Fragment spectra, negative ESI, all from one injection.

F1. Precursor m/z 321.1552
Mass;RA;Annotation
99.0086;999;C4H3O3-
221.1543;918;
59.0138;339;C2H3O2-
ID: Ion formula probably C14H25O8-. A better scan would help confirm this. The spectrum may be mixed. tR 68 s. CE 30.

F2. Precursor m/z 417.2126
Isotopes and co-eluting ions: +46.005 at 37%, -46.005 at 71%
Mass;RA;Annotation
59.0138;999;C2H3O2-
262.1108;173;
145.9249;156;
97.0665;145;C6H9O-
ID: Ion formula probably C20H33O9-. tR 68 s. CE 30.

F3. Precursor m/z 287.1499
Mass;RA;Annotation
59.0139;999;C2H3O2-
129.0920;748;C7H13O2-
227.9743;101;
115.0767;101;C6H11O2-
85.0661;87;C5H9O-
ID: Likely formula C14H24O6 ([M-H]-, ion C14H23O6-). The spectrum may be mixed. tR 69 s. CE 30.

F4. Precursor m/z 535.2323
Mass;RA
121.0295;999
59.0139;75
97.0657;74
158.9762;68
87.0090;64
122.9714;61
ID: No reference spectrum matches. Formula candidates: C32H36FO4S- (score 0.19, explains 100%). The spectrum may be mixed. tR 69 s. CE 30.

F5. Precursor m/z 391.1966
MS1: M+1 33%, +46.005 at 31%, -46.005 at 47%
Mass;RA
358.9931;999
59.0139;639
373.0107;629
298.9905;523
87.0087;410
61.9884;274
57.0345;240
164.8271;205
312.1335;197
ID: Ion formula probably C18H31O9-. A better scan would help confirm this. Much of the strong signal is not assigned to this ion. tR 69 s. CE 30.

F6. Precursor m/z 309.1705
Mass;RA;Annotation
59.0139;999;C2H3O2-
291.0916;588;
249.1001;157;
309.1737;142;C17H25O5- precursor
291.1980;82;
72.0593;73;
292.0919;73;
282.8788;64;
ID: Ion formula probably C17H25O5-. The spectrum may be mixed. tR 69 s. CE 30.

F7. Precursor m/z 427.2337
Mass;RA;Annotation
59.0137;999;C2H3O2-
205.1603;888;C14H21O-
367.0895;430;
411.0181;173;
ID: Ion formula C22H35O8-; adduct and structure open. A better scan would help confirm this. The spectrum may be mixed. tR 69 s. CE 30.

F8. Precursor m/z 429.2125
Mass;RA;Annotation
149.0608;999;C9H9O2-
59.0139;597;C2H3O2-
80.9901;163;
87.0087;160;C3H3O3-
140.1768;150;
208.0566;146;
67.0885;142;
ID: Ion formula C21H33O9-; adduct and structure open. A better scan would help confirm this. The spectrum may be mixed. tR 69 s. CE 30.

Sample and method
Sample origin: Caenorhabditis elegans
Acquired on: Thermo Orbitrap ID-X Tribrid
This injection: method: negative mode lipidomics, C18; material: whole worms (day 1 adults); time: day 1 adult; genotype: osm-8(dr170) ptr-23(dr180) double mutant; medium: NGM plates with OP50, 51 mM NaCl; sample source: C.Elegans tissue
Study: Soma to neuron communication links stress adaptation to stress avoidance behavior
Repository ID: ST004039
